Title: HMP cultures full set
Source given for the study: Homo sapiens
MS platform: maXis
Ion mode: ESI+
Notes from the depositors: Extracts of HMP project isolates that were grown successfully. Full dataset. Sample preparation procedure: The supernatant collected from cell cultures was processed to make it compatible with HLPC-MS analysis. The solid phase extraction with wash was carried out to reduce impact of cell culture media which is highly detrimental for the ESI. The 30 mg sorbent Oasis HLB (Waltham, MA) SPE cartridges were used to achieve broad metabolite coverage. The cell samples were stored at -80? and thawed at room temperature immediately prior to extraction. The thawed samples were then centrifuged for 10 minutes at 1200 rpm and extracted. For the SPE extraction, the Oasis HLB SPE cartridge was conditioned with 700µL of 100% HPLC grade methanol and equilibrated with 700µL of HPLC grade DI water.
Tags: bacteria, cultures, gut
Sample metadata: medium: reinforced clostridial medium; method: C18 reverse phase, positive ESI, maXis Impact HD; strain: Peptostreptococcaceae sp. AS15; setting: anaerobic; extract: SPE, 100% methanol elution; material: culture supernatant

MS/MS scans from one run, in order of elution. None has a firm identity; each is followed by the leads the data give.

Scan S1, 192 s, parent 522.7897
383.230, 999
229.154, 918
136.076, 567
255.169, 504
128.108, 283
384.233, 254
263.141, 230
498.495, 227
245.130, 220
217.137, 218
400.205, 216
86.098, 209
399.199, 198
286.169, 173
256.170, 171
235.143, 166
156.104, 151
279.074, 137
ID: By mass alone: 136.076 C8H10NO+, 128.108 C7H14NO+.

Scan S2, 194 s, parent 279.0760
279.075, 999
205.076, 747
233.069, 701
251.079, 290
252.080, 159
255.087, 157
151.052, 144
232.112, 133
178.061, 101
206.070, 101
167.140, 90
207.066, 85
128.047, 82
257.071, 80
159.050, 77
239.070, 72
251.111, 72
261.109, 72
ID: Precursor loses CH2O2 to 233.069, C2H2O3 to 205.076. Assigned ions: 233.069 C15H9N2O+, 205.076 C14H9N2+. Likely formula C16H10N2O3 ([M+H]+, ion C16H11N2O3+). (p = 0.84)

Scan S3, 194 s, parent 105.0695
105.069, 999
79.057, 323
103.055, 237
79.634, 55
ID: Composition C8H9+; not identified further. A better scan would help confirm this.

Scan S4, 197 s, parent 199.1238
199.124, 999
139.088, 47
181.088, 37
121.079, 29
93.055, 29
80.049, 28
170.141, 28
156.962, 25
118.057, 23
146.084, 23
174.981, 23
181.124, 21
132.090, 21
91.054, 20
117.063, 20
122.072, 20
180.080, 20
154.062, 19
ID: Ion formula probably C13H15N2+. A better scan would help confirm this.

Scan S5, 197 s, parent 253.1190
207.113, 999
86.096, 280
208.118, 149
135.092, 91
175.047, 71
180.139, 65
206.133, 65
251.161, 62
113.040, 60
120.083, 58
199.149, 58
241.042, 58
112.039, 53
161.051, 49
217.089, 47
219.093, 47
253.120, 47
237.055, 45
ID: Precursor loses CH2O2 to 207.113. Likely formula C12H16N2O4 ([M+H]+, ion C12H17N2O4+). (p = 0.78)

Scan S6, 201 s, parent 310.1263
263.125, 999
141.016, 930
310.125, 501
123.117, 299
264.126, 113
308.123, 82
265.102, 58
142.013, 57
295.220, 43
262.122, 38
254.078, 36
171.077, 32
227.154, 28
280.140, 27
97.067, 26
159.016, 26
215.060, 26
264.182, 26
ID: Main product ions: 141.016 C4H6NaO4+, 123.117 C9H15+. Ion formula probably C13H21NNaO6+. (p = 0.62)

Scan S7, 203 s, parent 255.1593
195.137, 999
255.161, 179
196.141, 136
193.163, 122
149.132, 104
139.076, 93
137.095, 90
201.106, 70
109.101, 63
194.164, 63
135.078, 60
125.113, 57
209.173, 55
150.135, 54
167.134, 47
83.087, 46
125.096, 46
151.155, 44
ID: Precursor loses C2H4O2 to 195.137. Peaks explained: 195.137 C12H19O2+, 149.132 C11H17+. Ion formula probably C14H23O4+. (p = 0.81)

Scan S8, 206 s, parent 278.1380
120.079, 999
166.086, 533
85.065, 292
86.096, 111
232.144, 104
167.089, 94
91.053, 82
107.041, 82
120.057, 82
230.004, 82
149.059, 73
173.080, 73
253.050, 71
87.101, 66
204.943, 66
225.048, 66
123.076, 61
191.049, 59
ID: Likely formula C15H19NO4 ([M+H]+, ion C15H20NO4+). Likely class: Carboxylic acids and derivatives. (p = 0.84)

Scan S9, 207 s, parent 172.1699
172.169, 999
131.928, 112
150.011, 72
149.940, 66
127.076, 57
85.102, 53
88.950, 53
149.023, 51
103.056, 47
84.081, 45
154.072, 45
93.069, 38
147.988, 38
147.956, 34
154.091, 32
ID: Ion formula probably C10H22NO+.

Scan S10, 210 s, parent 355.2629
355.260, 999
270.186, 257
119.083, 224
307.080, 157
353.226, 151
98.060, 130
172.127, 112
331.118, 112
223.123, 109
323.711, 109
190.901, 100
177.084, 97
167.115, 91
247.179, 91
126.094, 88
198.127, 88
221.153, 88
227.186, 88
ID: Composition C24H35O2+; not identified further. A better scan would help confirm this. Some main peaks are unassigned, so the spectrum may be mixed.

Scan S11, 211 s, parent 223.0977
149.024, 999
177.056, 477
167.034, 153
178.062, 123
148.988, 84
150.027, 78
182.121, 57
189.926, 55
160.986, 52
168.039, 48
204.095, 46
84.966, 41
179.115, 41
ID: Precursor loses C2H6O to 177.056, C4H8 to 167.034. Likely Diethyl phthalate, CCOC(=O)c1ccccc1C(=O)OCC (C12H14O4, [M+H]+). A better scan would help confirm this. (p = 0.77).
Ranked candidates for C12H14O4 [M+H]+: 77% Diethyl phthalate, CCOC(=O)c1ccccc1C(=O)OCC | 23% other

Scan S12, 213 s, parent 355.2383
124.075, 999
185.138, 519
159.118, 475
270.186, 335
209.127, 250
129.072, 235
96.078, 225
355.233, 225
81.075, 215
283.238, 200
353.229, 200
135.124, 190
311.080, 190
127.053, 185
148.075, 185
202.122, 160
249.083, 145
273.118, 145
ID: Main product ions: 270.186 C18H24NO+, 209.127 C11H17N2O2+, 124.075 C7H10NO+. Ion formula probably C22H31N2O2+.

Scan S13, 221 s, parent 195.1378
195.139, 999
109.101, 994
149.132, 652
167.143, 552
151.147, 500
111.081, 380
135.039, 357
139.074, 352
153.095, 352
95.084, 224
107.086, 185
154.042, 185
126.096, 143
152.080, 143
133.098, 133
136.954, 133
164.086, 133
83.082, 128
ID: Precursor loses CO to 167.143, CO2 to 151.147, CH2O2 to 149.132, C4H8 to 139.074. Likely formula C12H18O2 ([M+H]+, ion C12H19O2+). (p = 0.78)

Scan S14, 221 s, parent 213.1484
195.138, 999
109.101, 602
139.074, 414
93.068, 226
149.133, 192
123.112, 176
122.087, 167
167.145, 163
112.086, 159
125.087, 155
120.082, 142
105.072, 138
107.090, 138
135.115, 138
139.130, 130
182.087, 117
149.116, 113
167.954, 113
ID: Precursor loses H2O to 195.138, CH2O2 + H2O to 149.133. By mass alone: 149.133 C11H17+, 109.101 C8H13+.

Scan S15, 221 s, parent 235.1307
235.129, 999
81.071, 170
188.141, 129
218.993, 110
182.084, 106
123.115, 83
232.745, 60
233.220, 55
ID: Composition C12H20NaO3+; not identified further. This ion alone may not settle the call.

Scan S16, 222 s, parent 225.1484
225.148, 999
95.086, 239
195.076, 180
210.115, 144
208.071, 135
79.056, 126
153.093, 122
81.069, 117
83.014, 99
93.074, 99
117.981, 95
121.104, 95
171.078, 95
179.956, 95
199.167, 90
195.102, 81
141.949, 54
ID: Fragments: 195.102 C11H15O3+, 95.086 C7H11+, 81.069 C6H9+. Ion formula probably C13H21O3+.

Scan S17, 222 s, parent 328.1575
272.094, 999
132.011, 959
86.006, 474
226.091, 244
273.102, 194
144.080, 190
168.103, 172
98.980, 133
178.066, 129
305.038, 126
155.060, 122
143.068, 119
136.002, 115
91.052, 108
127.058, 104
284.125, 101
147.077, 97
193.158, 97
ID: Precursor loses C4H8 to 272.094. By mass alone: 144.080 C10H10N+. Ranked ion formulas (unconfirmed): C16H26NO4S+ 0.37.

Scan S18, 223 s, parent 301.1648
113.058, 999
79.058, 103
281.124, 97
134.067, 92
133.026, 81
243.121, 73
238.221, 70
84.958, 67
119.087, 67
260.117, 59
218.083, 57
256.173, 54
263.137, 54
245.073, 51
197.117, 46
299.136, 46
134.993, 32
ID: Ion formula probably C15H25O6+. This ion alone may not settle the call. (p = 0.77)

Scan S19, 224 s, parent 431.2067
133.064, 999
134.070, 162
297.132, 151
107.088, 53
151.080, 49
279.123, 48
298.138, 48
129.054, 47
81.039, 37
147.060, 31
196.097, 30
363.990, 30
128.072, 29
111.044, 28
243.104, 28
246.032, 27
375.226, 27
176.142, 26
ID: Ion formula probably C24H31O7+. A better scan would help confirm this. (p = 0.77)

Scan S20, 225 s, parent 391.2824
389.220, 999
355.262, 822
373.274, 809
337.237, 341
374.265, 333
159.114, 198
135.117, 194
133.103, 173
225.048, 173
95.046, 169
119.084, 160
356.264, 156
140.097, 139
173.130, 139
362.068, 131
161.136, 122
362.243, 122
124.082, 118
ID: Precursor loses 2 H2O to 355.262. Peaks explained: 373.274 C24H37O3+, 355.262 C24H35O2+, 337.237 C20H33O4+, 135.117 C10H15+, 119.084 C9H11+. Ion formula probably C24H39O4+. Some main peaks are unassigned, so the spectrum may be mixed.

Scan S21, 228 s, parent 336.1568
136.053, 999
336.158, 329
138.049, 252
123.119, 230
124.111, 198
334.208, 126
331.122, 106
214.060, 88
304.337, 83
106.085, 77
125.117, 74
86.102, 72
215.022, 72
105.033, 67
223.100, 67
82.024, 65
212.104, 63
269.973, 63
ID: Ion formula probably C19H23NNaO3+. This ion alone may not settle the call.

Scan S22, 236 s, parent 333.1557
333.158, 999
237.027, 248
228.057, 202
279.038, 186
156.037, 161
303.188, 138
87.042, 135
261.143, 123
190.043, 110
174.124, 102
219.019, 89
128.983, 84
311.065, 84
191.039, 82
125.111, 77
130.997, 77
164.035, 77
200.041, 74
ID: Not annotated.

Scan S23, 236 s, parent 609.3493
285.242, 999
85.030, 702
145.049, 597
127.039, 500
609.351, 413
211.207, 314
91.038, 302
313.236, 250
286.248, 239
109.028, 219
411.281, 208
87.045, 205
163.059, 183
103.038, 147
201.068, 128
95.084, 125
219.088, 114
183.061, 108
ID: Precursor loses C12H20O10 to 285.242. Peaks explained: 313.236 C18H33O4+, 285.242 C17H33O3+, 145.049 C6H9O4+, 127.039 C6H7O3+, 109.028 C6H5O2+, 91.038 C3H7O3+. Ion formula probably C29H53O13+. (p = 0.56)

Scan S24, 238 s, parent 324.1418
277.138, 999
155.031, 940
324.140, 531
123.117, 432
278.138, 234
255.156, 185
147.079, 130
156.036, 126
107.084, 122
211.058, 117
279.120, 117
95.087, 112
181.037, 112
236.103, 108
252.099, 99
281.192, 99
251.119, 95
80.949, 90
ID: Precursor loses CH3NO to 279.120. Likely formula C14H23NO6 ([M+Na]+, ion C14H23NNaO6+).

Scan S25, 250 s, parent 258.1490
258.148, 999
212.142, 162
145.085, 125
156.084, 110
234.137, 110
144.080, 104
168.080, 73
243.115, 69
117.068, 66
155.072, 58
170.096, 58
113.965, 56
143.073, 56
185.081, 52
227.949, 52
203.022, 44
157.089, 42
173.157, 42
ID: Precursor loses CH2O2 to 212.142. Likely formula C16H19NO2 ([M+H]+, ion C16H20NO2+).
